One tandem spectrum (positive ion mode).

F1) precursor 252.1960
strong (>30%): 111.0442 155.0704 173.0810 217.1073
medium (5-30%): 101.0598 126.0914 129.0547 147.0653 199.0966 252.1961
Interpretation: Tentative composition C15H26NO2+. This spectrum alone may not be enough to confirm it. Some main peaks are unassigned, so the spectrum may be mixed. Retention time: 219 s.

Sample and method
Source given for the study: environmental samples
Instrument: Q Exactive
Sample: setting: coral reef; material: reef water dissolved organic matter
Dataset: Moorea2021 Diel PearlJam Recharge
